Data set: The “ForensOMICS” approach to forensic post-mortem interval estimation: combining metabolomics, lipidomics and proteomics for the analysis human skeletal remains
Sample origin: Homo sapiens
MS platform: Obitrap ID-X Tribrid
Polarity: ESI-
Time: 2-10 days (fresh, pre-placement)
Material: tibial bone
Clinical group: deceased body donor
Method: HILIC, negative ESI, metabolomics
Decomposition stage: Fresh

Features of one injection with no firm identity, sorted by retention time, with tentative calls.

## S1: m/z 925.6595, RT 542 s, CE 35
107.0686(4.5%)
107.9207(4.6%)
109.8427(4.0%)
112.9849(100.0%) [C2H2NaO4-]
114.0410(6.0%)
117.0999(5.7%)
149.8898(5.7%)
159.8969(6.1%)
168.0418(7.2%)
170.1911(6.1%) [C11H24N-]
183.9578(6.6%)
199.9717(6.8%) [C4H4NNaO5P-]
281.2476(8.4%)
395.7620(8.3%)
797.6514(96.6%)
818.2060(8.1%)
819.5805(15.4%)
879.6129(10.5%) [C47H89N2NaO9P- loss of C2H6O]
Call: Tentative composition C49H95N2NaO10P-. This ion alone may not settle the call. The spectrum may be mixed.

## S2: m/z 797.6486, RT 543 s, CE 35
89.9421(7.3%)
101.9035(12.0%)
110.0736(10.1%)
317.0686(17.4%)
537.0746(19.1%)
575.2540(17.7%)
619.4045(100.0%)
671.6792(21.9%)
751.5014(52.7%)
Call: Ion formula C46H90N2O6P-; adduct and structure open. This ion alone may not settle the call. Much of the strong signal is not assigned to this ion.

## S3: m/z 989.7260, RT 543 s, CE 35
159.1223(3.6%)
174.9552(5.2%)
197.1174(4.2%) [C11H17O3-]
253.2154(4.8%) [C16H29O2-]
255.2320(10.7%) [C16H31O2-]
264.3103(3.7%)
279.2314(19.7%) [C18H31O2-]
281.2470(100.0%) [C18H33O2-]
287.1637(5.3%) [C18H23O3-]
383.2377(3.8%)
801.3724(5.2%)
811.6051(9.9%) [C50H83O8- loss of C8H18O4]
825.6225(8.9%) [C51H85O8- loss of C7H16O4]
839.6723(7.0%)
867.6697(18.0%) [C54H91O8- loss of C4H10O4]
907.7020(11.1%) [C57H95O8- loss of CH6O4]
921.5934(13.7%)
925.7101(16.4%) [C57H97O9- loss of CH2O2 + H2O]
943.7171(6.0%) [C57H99O10- loss of CH2O2]
Call: Tentative composition C58H101O12-. This ion alone may not settle the call.

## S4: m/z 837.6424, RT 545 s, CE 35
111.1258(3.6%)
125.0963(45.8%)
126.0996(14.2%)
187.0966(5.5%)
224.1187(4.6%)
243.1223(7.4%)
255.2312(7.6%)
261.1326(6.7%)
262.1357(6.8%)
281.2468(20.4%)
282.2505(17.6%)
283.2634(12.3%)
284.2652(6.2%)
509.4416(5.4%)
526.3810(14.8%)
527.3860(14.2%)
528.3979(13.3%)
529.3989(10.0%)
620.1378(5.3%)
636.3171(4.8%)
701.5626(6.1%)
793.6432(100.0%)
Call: Ion formula C49H89O10-; adduct and structure open. This ion alone may not settle the call.

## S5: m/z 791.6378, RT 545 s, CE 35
87.9618(2.1%)
97.0652(6.6%) [C6H9O-]
123.0806(5.1%) [C8H11O-]
125.0963(100.0%) [C8H13O-]
187.0964(23.4%) [C9H15O4-]
243.1222(8.2%) [C12H19O5-]
255.2317(2.2%)
261.1328(16.8%) [C12H21O6-]
281.2469(52.4%) [C18H33O2-]
283.2625(53.8%) [C18H35O2-]
309.2779(3.6%)
499.3618(4.0%)
501.3564(1.6%)
525.3773(40.0%) [C30H53O7-]
527.3455(1.7%)
527.3930(49.4%) [C30H55O7-]
553.4112(2.7%)
627.5179(4.8%) [C37H71O7- loss of C11H16O]
655.5493(11.8%) [C39H75O7- loss of C9H12O]
745.3972(4.2%)
745.5982(9.4%) [C46H81O7- loss of C2H6O]
791.6370(93.8%) [C48H87O8- (precursor)]
Call: Likely formula C48H88O8 ([M-H]-, ion C48H87O8-).

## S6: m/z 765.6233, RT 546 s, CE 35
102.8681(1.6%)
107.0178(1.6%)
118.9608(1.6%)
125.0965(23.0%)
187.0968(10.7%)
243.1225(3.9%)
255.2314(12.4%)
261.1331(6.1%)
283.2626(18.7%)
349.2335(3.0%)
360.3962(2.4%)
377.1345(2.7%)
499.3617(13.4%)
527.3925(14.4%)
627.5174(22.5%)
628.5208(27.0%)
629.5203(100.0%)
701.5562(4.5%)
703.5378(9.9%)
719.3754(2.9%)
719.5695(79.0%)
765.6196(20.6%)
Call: Tentative composition C46H85O8-. Much of the strong signal is not assigned to this ion.

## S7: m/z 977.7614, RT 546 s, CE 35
100.8735(13.1%)
184.9099(17.7%)
187.8145(18.3%)
268.2763(17.7%)
274.1706(19.9%)
278.8139(17.8%)
281.2473(100.0%) [C18H33O2-]
449.8268(23.5%)
485.3981(25.2%) [C32H53O3-]
682.8768(21.3%)
740.7983(22.6%)
Call: Tentative composition C65H101O6-.

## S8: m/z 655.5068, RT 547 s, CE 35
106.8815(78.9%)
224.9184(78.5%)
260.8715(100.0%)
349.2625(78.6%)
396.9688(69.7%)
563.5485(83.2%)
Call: Reads as inorganic or metal-containing ion.

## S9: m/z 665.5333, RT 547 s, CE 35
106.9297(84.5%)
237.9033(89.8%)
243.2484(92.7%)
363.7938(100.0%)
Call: Reads as inorganic or metal-containing ion.

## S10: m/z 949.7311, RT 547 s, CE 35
116.0713(7.5%)
121.9482(8.5%)
128.9061(6.8%)
155.1069(16.5%) [C9H15O2-]
198.2044(9.8%)
201.8014(9.3%)
209.1175(11.2%) [C12H17O3-]
253.2154(13.9%) [C16H29O2-]
255.2316(76.8%) [C16H31O2-]
281.2469(100.0%) [C18H33O2-]
291.1953(17.8%) [C18H27O3-]
309.2058(18.8%) [C18H29O4-]
377.3239(10.2%) [C21H45O5-]
378.0852(10.2%)
452.6849(10.3%)
469.0638(10.6%)
581.0760(10.3%)
721.0322(11.3%)
870.4421(13.4%)
885.7162(18.1%) [C55H97O8- loss of CH2O2 + H2O]
903.7123(12.2%)
Call: Tentative composition C56H101O11-.

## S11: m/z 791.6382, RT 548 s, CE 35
87.9619(1.8%)
97.0653(5.3%) [C6H9O-]
123.0809(2.5%)
125.0965(88.7%) [C8H13O-]
187.0965(47.1%) [C9H15O4-]
225.1115(2.3%)
243.1224(20.7%) [C12H19O5-]
255.2319(2.4%)
261.1328(20.8%) [C12H21O6-]
281.2471(61.1%) [C18H33O2-]
283.2628(84.5%) [C18H35O2-]
283.2892(1.7%)
309.2794(2.2%)
499.3629(2.6%)
525.3773(48.7%) [C30H53O7-]
527.3931(83.4%) [C30H55O7-]
627.5182(3.9%) [C37H71O7- loss of C11H16O]
655.5486(11.2%) [C39H75O7- loss of C9H12O]
745.4009(2.4%)
745.5991(9.0%) [C46H81O7- loss of C2H6O]
778.0989(1.6%)
791.6373(100.0%) [C48H87O8- (precursor)]
Call: Likely formula C48H88O8 ([M-H]-, ion C48H87O8-).

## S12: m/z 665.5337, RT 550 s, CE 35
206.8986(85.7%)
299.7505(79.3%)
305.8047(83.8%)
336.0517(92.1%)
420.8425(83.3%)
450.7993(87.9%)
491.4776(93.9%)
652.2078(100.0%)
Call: Ion formula C38H72F3O5-; adduct and structure open. This ion alone may not settle the call. Much of the strong signal is not assigned to this ion.

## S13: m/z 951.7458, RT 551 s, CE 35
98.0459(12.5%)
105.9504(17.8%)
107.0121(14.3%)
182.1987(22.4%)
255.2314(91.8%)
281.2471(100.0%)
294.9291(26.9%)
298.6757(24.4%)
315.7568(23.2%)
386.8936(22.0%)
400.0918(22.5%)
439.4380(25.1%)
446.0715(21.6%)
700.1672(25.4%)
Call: Tentative composition C56H101O11-. The selected precursor is its M+2 isotope peak.

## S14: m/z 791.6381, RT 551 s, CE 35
87.9618(2.5%)
97.0651(4.8%) [C6H9O-]
123.0807(4.0%) [C8H11O-]
125.0963(81.2%) [C8H13O-]
178.7800(1.9%)
187.0963(40.7%) [C9H15O4-]
205.0339(1.8%)
225.1122(2.1%)
243.1223(28.0%) [C12H19O5-]
261.1327(17.8%) [C12H21O6-]
274.2826(1.9%)
281.2470(47.8%) [C18H33O2-]
283.2626(81.4%) [C18H35O2-]
518.6277(2.0%)
525.3774(46.8%) [C30H53O7-]
527.3931(90.4%) [C30H55O7-]
627.5184(3.0%)
655.5499(10.3%) [C39H75O7- loss of C9H12O]
693.3507(2.2%)
745.3962(2.5%)
745.5979(6.8%) [C46H81O7- loss of C2H6O]
791.6375(100.0%) [C48H87O8- (precursor)]
Call: Likely formula C48H88O8 ([M-H]-, ion C48H87O8-).

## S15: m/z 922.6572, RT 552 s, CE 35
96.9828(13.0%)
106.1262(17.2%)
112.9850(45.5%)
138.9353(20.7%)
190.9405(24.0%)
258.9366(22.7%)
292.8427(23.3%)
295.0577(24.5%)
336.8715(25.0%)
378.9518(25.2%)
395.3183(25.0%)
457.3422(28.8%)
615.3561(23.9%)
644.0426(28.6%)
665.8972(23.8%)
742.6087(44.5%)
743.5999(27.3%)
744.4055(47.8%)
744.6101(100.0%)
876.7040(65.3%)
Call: Tentative composition C52H93NO10P-. This scan alone may not settle the call. Much of the strong signal is not assigned to this ion. The spectrum may be mixed.

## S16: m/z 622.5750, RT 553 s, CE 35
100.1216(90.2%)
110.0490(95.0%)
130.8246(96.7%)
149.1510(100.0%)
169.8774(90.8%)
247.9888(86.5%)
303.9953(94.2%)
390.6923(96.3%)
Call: Tentative composition C39H76NO4-. This scan alone may not settle the call. Much of the strong signal is not assigned to this ion.

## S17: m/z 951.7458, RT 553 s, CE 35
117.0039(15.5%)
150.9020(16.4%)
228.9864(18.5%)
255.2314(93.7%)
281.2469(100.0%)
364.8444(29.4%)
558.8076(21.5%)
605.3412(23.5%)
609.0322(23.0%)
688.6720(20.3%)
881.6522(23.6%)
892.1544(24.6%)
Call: Tentative composition C56H101O11-.

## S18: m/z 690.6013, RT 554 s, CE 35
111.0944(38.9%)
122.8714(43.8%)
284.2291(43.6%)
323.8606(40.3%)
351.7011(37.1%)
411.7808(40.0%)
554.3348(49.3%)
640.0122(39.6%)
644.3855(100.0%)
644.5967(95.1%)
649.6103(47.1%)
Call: Ion formula C43H80NO5-; adduct and structure open. This scan alone may not settle the call. Much of the strong signal is not assigned to this ion.

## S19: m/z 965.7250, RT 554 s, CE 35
137.0963(5.4%) [C9H13O-]
141.0914(3.7%)
153.0911(5.8%) [C9H13O2-]
167.1064(3.4%)
171.1016(4.2%) [C9H15O3-]
179.1066(8.6%) [C11H15O2-]
197.1168(6.7%) [C11H17O3-]
207.1012(8.2%) [C12H15O3-]
253.2170(4.3%) [C16H29O2-]
255.2314(89.6%) [C16H31O2-]
281.2469(100.0%) [C18H33O2-]
282.2500(3.4%)
289.1791(6.4%) [C18H25O3-]
307.1895(12.6%) [C18H27O4-]
537.3785(4.6%) [C31H53O7-]
773.6274(10.8%) [C48H85O7- loss of C8H16O5]
789.6229(6.2%) [C48H85O8- loss of C8H16O4]
801.6232(30.1%) [C49H85O8- loss of C7H16O4]
815.6401(3.4%)
865.5723(3.6%)
883.6996(6.5%) [C55H95O8- loss of CH6O4]
901.7098(13.5%) [C55H97O9- loss of CH2O2 + H2O]
Call: Tentative composition C56H101O12-.

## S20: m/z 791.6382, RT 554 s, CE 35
124.8571(5.3%)
125.0964(80.9%) [C8H13O-]
176.9520(5.1%)
186.1260(5.3%)
187.0964(53.1%) [C9H15O4-]
210.8253(5.6%)
239.1014(4.9%)
243.1225(26.1%) [C12H19O5-]
261.1326(19.8%) [C12H21O6-]
281.2470(70.9%) [C18H33O2-]
282.3135(5.8%)
283.2626(100.0%) [C18H35O2-]
347.9491(5.5%)
392.0393(6.4%)
466.7613(6.5%)
525.3781(45.4%) [C30H53O7-]
527.3932(75.6%) [C30H55O7-]
627.5173(15.3%) [C37H71O7- loss of C11H16O]
655.5497(63.6%) [C39H75O7- loss of C9H12O]
745.3976(8.6%)
745.5989(27.7%) [C46H81O7- loss of C2H6O]
791.6376(78.8%) [C48H87O8- (precursor)]
Call: Likely formula C48H88O8 ([M-H]-, ion C48H87O8-). Class: Glycerolipids.

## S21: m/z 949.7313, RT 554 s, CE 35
223.8249(8.8%)
253.2164(10.4%) [C16H29O2-]
255.2314(100.0%) [C16H31O2-]
281.2468(97.1%) [C18H33O2-]
285.7356(9.1%)
291.1957(14.3%) [C18H27O3-]
309.2060(15.2%) [C18H29O4-]
324.2538(9.4%)
390.7502(9.7%)
491.3064(10.3%)
885.7109(13.7%) [C55H97O8- loss of CH2O2 + H2O]
Call: Tentative composition C56H101O11-.

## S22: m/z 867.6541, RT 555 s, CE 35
94.1133(7.4%)
107.0085(7.6%)
112.8978(8.0%)
165.2107(12.2%)
167.9831(12.1%) [C4H4NNaO3P-]
197.2175(11.2%)
255.2302(12.7%) [C16H31O2-]
364.0903(14.6%)
432.9564(15.5%)
441.2991(14.0%)
506.4123(16.5%)
642.6579(16.4%) [C44H84NO-]
680.6425(13.7%)
708.6689(14.9%)
733.7981(14.3%)
821.5838(100.0%)
Call: Tentative composition C47H93N2NaO8P-. This ion alone may not settle the call.
